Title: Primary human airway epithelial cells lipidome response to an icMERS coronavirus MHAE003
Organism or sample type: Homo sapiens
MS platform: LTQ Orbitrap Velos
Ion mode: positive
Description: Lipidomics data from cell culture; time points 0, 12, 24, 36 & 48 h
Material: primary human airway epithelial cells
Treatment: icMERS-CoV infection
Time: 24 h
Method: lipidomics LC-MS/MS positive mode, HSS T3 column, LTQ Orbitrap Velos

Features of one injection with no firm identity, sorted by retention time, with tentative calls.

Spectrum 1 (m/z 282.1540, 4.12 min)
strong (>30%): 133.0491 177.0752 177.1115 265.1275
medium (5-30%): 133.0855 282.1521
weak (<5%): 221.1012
[M+NH4]+ of C11H20O7; best candidate, uncertain: 1,3,6,9,12,15-hexaoxacycloheptadecan-2-one, O=C1OCCOCCOCCOCCOCCO1. Class: Organic carbonic acids and derivatives. (p = 0.69).
Annotated peaks: 282.1521: C11H24NO7+ precursor; 265.1275: C11H21O7+ loss of NH3; 177.1115: C8H17O4+; 177.0752: C7H13O5+; 133.0855: C6H13O3+; 133.0491: C5H9O4+
Chance of each structure for C11H20O7 [M+NH4]+: 1,3,6,9,12,15-hexaoxacycloheptadecan-2-one, O=C1OCCOCCOCCOCCOCCO1, p=0.69; 1,3,6,9,12,15-hexaoxacycloheptadecan-4-one, O=C1COCCOCCOCCOCCOCO1, p=0.03; something else, p=0.28

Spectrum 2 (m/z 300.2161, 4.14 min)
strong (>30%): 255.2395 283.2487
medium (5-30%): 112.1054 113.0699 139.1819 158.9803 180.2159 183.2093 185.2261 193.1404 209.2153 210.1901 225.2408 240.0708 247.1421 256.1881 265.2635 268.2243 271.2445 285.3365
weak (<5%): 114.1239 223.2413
Ion formula probably C16H30NO4+. A better scan would help confirm this. Much of the strong signal is not assigned to this ion.

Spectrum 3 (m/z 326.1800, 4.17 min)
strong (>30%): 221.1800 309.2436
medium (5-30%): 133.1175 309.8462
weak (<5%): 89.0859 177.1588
Ion formula C13H28NO8+; adduct and structure open. A better scan would help confirm this. Much of the strong signal is not assigned to this ion.

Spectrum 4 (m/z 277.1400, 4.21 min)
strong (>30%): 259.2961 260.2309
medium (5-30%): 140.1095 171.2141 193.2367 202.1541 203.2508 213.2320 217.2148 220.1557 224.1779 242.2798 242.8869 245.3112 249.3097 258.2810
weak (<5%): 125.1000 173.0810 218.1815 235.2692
Ion formula probably C14H22NaO4+. Another ion of the same compound would help confirm this. Much of the strong signal is not assigned to this ion.

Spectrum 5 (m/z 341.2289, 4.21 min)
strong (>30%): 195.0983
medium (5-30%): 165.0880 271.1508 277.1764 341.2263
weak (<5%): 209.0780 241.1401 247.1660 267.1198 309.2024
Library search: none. No confident formula.

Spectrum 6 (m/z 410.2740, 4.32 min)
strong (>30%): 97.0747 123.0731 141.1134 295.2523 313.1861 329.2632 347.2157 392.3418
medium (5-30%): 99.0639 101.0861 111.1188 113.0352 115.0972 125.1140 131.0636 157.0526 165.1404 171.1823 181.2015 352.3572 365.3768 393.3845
Ion formula probably C19H40NO8+. A better scan would help confirm this. Much of the strong signal is not assigned to this ion.

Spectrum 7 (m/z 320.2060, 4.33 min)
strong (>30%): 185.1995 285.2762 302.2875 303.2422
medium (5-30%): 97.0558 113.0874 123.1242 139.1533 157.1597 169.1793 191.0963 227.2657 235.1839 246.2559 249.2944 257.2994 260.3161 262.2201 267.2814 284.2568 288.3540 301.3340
Ion formula C15H30NO6+; adduct and structure open. A better scan would help confirm this. Much of the strong signal is not assigned to this ion.

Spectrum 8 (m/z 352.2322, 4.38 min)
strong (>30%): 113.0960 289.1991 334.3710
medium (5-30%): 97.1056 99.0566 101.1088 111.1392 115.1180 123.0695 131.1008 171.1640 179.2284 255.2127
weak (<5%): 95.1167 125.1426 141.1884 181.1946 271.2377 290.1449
Ion formula C16H34NO7+; adduct and structure open. A better scan would help confirm this. Much of the strong signal is not assigned to this ion.

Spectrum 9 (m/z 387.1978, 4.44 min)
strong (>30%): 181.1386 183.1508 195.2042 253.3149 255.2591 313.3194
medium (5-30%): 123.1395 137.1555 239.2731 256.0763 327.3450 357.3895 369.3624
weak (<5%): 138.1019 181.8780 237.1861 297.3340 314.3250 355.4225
Ion formula probably C17H32NaO8+. A better scan would help confirm this. Much of the strong signal is not assigned to this ion.

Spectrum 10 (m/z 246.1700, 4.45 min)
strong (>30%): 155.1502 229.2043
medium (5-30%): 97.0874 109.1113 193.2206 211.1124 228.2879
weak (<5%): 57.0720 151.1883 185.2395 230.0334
Ion formula probably C12H24NO4+. A better scan would help confirm this. Much of the strong signal is not assigned to this ion.

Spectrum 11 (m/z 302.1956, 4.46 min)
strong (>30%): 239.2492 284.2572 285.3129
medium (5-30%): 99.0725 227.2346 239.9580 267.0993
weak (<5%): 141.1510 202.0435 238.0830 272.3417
Ion formula probably C15H28NO5+. A better scan would help confirm this. Much of the strong signal is not assigned to this ion.

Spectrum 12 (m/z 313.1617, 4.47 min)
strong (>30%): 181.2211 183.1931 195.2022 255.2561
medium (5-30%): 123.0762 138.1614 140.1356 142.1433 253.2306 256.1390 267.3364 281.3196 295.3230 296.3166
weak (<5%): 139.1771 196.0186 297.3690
Ion formula probably C14H26NaO6+. A better scan would help confirm this. Much of the strong signal is not assigned to this ion.

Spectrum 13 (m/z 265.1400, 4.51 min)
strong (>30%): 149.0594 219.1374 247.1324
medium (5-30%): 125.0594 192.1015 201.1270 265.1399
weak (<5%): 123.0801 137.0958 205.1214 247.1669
Ion formula probably C10H21N2O6+. This spectrum alone may not be enough to confirm it.

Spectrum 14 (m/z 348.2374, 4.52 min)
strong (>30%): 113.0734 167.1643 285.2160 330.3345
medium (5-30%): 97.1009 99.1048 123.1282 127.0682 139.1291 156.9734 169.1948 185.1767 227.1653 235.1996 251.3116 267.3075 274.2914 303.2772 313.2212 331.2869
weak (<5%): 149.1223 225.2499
Ion formula probably C17H34NO6+. A better scan would help confirm this. Much of the strong signal is not assigned to this ion.

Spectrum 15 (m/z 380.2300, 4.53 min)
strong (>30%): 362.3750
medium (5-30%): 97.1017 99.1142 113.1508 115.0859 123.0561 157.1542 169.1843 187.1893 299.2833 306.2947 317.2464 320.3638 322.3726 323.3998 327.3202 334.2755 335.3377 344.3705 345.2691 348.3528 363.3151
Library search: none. No confident formula. Small ions: 115.0859 C5H11N2O+, 97.1017 C7H13+.

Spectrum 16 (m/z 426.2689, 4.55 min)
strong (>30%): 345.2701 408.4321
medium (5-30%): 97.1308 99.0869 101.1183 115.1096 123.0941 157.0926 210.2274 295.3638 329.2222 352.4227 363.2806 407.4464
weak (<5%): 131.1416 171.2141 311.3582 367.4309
Ion formula probably C19H40NO9+. A better scan would help confirm this. Much of the strong signal is not assigned to this ion.

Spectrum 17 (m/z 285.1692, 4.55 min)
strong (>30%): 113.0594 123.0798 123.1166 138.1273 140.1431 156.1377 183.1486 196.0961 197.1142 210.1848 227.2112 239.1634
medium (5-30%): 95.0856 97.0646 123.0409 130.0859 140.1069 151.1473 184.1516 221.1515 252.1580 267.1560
Ion formula probably C15H25O5+. Another ion of the same compound would help confirm this.

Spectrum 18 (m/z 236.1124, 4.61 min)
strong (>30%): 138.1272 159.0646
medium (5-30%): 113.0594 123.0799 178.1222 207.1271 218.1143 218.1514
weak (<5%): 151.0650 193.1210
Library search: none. Tentative formulas, best first: C9H18NO6+, score 0.10.

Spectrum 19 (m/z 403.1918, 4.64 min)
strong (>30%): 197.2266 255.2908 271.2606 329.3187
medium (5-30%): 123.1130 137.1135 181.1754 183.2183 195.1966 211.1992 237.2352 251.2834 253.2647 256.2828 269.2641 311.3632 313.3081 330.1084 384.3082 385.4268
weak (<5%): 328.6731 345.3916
Ion formula probably C17H32NaO9+. A better scan would help confirm this. Much of the strong signal is not assigned to this ion.

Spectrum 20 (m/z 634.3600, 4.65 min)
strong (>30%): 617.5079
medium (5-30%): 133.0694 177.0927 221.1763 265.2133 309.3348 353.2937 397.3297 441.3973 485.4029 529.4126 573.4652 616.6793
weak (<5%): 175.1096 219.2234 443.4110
Ion formula C27H56NO15+; adduct and structure open. A better scan would help confirm this. Much of the strong signal is not assigned to this ion.

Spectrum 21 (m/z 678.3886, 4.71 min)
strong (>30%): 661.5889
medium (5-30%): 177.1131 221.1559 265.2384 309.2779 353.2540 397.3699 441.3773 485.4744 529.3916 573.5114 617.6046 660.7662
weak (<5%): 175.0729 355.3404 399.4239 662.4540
Ion formula C29H60NO16+; adduct and structure open. A better scan would help confirm this. Much of the strong signal is not assigned to this ion.

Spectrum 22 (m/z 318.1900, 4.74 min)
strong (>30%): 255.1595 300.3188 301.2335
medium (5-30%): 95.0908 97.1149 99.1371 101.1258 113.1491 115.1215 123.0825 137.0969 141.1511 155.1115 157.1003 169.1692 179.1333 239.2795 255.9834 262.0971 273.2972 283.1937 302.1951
Ion formula C15H28NO6+; adduct and structure open. A better scan would help confirm this. Much of the strong signal is not assigned to this ion.
